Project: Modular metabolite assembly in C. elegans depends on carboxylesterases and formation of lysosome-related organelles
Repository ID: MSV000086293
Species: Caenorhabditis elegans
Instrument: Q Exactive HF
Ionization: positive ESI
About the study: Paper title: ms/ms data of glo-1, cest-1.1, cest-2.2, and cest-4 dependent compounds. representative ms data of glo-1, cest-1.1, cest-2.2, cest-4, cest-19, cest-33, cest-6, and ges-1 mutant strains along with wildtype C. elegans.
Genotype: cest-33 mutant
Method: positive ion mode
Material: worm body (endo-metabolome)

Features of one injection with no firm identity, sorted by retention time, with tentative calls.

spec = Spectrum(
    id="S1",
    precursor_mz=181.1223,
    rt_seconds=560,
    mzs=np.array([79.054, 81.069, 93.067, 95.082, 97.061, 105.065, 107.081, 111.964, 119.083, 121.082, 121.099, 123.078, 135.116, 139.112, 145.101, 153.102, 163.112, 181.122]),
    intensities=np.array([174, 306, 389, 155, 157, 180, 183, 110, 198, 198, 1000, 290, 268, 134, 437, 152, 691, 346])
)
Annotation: The ion is C11H17O2+. This scan alone may not settle the call. Much of the strong signal is not assigned to this ion.

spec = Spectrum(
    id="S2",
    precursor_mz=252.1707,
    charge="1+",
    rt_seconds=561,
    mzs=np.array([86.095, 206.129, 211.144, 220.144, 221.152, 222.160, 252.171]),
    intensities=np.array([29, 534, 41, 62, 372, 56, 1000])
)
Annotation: Best ion formula, uncertain: C13H22N3O2+. Another ion of the same compound would help confirm this.

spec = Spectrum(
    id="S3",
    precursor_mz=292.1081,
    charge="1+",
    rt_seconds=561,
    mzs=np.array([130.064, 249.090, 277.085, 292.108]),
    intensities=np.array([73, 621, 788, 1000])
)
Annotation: Ion C17H14N3O2+, likely [M+H]+ of C17H13N3O2; structure open.

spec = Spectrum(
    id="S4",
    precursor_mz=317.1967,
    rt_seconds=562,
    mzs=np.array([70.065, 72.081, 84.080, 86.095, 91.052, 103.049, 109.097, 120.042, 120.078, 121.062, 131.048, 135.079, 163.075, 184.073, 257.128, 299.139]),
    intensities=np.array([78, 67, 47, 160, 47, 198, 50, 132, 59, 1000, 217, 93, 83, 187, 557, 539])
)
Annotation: Unknown.

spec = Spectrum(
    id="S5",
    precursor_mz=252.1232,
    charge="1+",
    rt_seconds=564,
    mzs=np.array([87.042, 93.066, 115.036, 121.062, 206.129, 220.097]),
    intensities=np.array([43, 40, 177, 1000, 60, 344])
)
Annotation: Best ion formula, uncertain: C13H18NO4+. The call may need more than this one scan. Much of the strong signal is not assigned to this ion.

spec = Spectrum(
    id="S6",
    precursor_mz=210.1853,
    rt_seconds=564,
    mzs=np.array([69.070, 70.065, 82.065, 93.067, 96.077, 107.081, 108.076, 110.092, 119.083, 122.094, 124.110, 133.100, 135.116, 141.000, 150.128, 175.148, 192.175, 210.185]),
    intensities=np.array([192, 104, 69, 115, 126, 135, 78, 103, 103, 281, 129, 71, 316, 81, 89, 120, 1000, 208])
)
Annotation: Ion C13H24NO+, likely [M+H]+ of C13H23NO; structure open. (p = 0.80).
Fragment ions: m/z 210.185 C13H24NO+ precursor; m/z 192.175 C13H22N+ loss of H2O; m/z 175.148 C13H19+ loss of H2O + NH3; m/z 150.128 C10H16N+ loss of C3H8O; m/z 135.116 C10H15+ loss of C3H9NO; m/z 133.100 C10H13+ loss of C3H11NO; m/z 82.065 C5H8N+ loss of C8H16O; m/z 70.065 C4H8N+ loss of C9H16O; m/z 69.070 C5H9+ loss of C8H15NO

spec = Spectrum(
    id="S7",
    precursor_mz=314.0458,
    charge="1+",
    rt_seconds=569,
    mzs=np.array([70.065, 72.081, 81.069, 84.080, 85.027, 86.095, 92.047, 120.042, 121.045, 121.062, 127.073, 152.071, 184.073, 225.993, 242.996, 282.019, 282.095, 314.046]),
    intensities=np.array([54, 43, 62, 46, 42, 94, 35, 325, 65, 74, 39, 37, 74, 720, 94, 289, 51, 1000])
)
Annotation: Precursor loses CH4O to 282.019. By mass alone: 81.069 C6H9+.

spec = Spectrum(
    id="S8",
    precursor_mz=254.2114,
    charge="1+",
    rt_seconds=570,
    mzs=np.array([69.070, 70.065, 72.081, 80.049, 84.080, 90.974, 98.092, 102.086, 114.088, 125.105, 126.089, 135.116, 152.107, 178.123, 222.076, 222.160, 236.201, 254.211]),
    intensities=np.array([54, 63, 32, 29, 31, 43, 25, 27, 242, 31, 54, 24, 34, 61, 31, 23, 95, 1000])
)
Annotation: Best ion formula, uncertain: C15H28NO2+.

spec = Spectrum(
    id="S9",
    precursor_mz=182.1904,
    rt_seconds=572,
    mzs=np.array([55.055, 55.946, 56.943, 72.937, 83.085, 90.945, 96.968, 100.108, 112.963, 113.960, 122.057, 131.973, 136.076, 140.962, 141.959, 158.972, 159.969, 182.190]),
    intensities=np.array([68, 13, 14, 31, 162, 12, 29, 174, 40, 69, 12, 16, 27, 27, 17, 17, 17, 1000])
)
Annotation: Best ion formula, uncertain: C12H24N+. The call may need more than this one scan.

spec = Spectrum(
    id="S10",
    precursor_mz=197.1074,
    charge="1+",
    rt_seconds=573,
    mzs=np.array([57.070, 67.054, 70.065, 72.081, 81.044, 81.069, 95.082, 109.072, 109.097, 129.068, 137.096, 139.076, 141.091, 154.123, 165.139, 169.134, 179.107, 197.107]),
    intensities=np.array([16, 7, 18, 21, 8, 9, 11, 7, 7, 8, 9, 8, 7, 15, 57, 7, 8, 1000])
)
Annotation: By mass alone: 81.069 C6H9+.

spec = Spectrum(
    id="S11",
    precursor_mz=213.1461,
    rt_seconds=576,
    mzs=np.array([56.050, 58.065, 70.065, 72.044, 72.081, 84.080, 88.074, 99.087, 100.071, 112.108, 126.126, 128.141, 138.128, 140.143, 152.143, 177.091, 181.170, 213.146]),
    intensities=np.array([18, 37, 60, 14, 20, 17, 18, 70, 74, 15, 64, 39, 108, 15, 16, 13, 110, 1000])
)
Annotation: Unknown.

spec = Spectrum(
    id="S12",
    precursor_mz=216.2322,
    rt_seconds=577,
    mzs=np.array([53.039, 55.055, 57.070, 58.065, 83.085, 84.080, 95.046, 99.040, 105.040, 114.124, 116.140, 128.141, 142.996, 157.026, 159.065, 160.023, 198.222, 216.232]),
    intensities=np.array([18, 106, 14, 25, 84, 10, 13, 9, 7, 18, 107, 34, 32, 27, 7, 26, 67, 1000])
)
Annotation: Ion C13H30NO+, likely [M+H]+ of C13H29NO; structure open. (p = 0.88).
Fragment ions: m/z 216.232 C13H30NO+ precursor; m/z 198.222 C13H28N+ loss of H2O; m/z 84.080 C5H10N+ loss of C8H20O; m/z 83.085 C6H11+ loss of C7H19NO; m/z 58.065 C3H8N+ loss of C10H22O; m/z 57.070 C4H9+ loss of C9H21NO; m/z 55.055 C4H7+ loss of C9H23NO; m/z 53.039 C4H5+ loss of C9H25NO

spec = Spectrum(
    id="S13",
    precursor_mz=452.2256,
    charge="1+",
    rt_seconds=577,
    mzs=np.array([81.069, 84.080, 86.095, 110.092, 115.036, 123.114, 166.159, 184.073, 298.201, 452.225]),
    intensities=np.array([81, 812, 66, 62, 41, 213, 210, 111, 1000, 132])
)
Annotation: Best ion formula, uncertain: C21H35NNaO8+. (p = 0.78).
Fragment ions: m/z 452.225 C21H35NNaO8+ precursor; m/z 184.073 C10H11NNaO+; m/z 166.159 C11H20N+; m/z 115.036 C3H8NaO3+; m/z 86.095 C5H12N+; m/z 84.080 C5H10N+; m/z 81.069 C6H9+

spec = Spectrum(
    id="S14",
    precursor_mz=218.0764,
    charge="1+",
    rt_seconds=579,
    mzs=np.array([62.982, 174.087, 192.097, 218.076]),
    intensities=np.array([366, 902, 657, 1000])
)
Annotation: Precursor loses CO2 to 174.087. By mass alone: 174.087 C6H12N3O3+.

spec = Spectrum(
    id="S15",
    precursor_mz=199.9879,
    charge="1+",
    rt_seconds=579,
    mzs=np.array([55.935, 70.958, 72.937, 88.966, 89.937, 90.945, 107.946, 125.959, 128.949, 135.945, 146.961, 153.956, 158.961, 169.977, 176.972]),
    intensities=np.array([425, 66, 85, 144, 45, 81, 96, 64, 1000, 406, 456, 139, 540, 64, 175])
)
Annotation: Reads as inorganic or metal-containing ion. (p = 0.80)

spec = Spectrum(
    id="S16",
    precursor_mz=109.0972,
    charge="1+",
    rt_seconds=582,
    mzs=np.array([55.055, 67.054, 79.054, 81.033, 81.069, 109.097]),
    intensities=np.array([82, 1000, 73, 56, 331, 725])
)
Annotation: Not annotated.

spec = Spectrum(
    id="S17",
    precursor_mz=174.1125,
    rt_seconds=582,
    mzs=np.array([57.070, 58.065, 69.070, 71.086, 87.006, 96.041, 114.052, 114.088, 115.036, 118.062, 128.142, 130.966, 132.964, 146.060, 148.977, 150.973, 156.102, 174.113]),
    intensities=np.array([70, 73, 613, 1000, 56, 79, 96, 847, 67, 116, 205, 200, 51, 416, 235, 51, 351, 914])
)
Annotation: Ion C8H16NO3+, likely [M+H]+ of C8H15NO3; structure open. (p = 0.76).
Fragment ions: m/z 174.113 C8H16NO3+ precursor; m/z 156.102 C8H14NO2+ loss of H2O; m/z 71.086 C5H11+ loss of C3H5NO3; m/z 69.070 C5H9+ loss of C3H7NO3; m/z 58.065 C3H8N+ loss of C5H8O3; m/z 57.070 C4H9+ loss of C4H7NO3

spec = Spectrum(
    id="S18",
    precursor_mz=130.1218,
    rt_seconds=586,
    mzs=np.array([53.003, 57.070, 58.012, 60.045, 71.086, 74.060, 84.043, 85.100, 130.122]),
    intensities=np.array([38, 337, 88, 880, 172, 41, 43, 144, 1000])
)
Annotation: Ion C7H16NO+, likely [M+H]+ of C7H15NO; structure open. (p = 0.84).
Fragment ions: m/z 130.122 C7H16NO+ precursor; m/z 85.100 C6H13+ loss of CH3NO; m/z 74.060 C3H8NO+ loss of C4H8; m/z 71.086 C5H11+ loss of C2H5NO; m/z 60.045 C2H6NO+ loss of C5H10; m/z 57.070 C4H9+ loss of C3H7NO

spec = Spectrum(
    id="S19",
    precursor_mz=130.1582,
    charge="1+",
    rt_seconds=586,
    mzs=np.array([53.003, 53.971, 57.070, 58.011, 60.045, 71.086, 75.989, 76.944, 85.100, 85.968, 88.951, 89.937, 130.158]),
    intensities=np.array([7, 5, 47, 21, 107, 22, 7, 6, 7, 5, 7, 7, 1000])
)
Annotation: The ion is C8H20N+.

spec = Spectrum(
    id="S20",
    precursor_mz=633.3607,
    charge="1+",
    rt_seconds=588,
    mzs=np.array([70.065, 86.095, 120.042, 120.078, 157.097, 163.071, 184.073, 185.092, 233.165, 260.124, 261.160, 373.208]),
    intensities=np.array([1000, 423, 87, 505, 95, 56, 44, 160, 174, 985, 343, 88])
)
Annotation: Best ion formula, uncertain: C31H49N6O8+. The call may need more than this one scan. (p = 0.77).
Fragment ions: m/z 185.092 C8H13N2O3+; m/z 157.097 C7H13N2O2+; m/z 86.095 C5H12N+; m/z 70.065 C4H8N+

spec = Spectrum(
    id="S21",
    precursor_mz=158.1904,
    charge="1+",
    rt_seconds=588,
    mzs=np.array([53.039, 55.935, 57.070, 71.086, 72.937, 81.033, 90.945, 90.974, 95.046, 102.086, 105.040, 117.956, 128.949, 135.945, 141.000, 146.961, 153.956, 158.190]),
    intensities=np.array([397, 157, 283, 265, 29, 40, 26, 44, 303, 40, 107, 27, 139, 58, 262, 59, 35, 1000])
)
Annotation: The ion is C10H24N+.

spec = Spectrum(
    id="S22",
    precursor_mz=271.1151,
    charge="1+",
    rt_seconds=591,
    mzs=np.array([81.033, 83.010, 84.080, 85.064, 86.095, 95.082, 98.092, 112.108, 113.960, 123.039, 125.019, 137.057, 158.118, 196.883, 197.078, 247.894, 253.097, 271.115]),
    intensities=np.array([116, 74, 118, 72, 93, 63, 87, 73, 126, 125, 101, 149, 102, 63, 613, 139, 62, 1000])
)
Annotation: Precursor loses C6H8O6 to 95.082. By mass alone: 81.033 C5H5O+.

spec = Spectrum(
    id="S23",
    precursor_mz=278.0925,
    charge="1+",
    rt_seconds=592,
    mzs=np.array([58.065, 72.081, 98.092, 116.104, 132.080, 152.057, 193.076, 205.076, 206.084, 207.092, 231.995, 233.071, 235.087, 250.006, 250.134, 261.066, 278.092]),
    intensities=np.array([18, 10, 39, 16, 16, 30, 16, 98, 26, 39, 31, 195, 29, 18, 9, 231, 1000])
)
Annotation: Best ion formula, uncertain: C16H12N3O2+.

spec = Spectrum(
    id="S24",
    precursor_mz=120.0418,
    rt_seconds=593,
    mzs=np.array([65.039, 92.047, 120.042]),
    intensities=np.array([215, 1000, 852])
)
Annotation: Best ion formula, uncertain: C5H7NNaO+. (p = 0.55).
Fragment ions: m/z 120.042 C5H7NNaO+ precursor; m/z 92.047 C4H7NNa+ loss of CO; m/z 65.039 C5H5+ loss of H2NNaO

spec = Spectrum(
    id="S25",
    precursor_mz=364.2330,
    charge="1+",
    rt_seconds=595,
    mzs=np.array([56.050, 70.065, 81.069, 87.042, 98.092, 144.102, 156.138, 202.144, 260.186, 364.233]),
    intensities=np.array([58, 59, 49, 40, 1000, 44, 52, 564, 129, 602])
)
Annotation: Ion C17H34NO7+, likely [M+H]+ of C17H33NO7; structure open.
